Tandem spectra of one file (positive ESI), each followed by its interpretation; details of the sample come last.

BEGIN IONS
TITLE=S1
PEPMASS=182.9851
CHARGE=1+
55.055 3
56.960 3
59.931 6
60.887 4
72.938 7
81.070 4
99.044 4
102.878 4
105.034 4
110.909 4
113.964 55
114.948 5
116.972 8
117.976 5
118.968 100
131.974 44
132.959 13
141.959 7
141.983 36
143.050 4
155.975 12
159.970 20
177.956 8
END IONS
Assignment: Likely inorganic or metal-containing ion. (p = 0.80). It comes off at 10.5 min.

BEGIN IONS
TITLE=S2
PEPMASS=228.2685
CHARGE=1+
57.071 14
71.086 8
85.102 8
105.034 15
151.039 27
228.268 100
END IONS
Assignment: The ion is C15H34N+. It comes off at 10.5 min.

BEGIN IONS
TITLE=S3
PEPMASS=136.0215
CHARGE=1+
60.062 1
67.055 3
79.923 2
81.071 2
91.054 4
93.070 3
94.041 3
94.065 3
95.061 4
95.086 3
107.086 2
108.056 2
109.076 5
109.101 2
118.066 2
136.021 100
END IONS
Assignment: Tentative composition C7H6NS+. The call may need more than this one scan. It comes off at 10.7 min.

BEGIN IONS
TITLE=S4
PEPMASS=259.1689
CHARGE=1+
57.071 14 C4H9+
58.066 21
81.953 4
188.084 11 C12H12O2+•
203.106 42 C13H15O2+ loss of C4H8
259.169 100 C17H23O2+ (precursor)
END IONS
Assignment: Tentative composition C17H23O2+. Another ion of the same compound would help confirm this. (p = 0.59). It comes off at 10.5 min.

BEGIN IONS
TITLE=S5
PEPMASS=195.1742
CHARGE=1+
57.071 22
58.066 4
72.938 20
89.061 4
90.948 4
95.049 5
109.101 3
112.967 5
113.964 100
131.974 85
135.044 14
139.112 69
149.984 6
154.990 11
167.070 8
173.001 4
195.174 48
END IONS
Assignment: The ion is C13H23O+. A better scan would help confirm this. Some main peaks are unassigned, so the spectrum may be mixed. It comes off at 10.6 min.

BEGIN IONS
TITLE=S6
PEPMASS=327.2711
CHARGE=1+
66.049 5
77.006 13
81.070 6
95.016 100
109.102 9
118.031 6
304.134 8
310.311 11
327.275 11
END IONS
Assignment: Unassigned. It comes off at 10.6 min.

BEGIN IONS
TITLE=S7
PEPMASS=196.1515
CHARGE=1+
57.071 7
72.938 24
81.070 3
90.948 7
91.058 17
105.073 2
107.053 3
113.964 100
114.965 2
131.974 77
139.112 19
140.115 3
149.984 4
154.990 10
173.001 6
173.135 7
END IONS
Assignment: Not annotated. It comes off at 10.5 min.

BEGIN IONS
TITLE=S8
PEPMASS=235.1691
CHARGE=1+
57.071 19 C4H9+
123.044 1 C7H7O2+
179.106 26 C11H15O2+ loss of C4H8
180.109 2
235.169 100 C15H23O2+ (precursor)
END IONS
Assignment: [M+H]+ of C15H22O2; a weak lead is 3,5-Ditert-butyl-4-hydroxybenzaldehyde, CC(C)(C)c1cc(C=O)cc(C(C)(C)C)c1O or something close to it. (p = 0.59). It comes off at 10.6 min.
Chance of each structure for C15H22O2 [M+H]+: 3,5-Ditert-butyl-4-hydroxybenzaldehyde, CC(C)(C)c1cc(C=O)cc(C(C)(C)C)c1O: 45%; 3,5-Di-tert-butylsalicylaldehyde, CC(C)(C)c1cc(C=O)c(O)c(C(C)(C)C)c1: 6%; other: 49%

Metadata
Source given for the study: Rattus norvegicus
Instrument: Q Exactive
Method: wash method
Study: ONR Primary - Stool and Plasma
Accession: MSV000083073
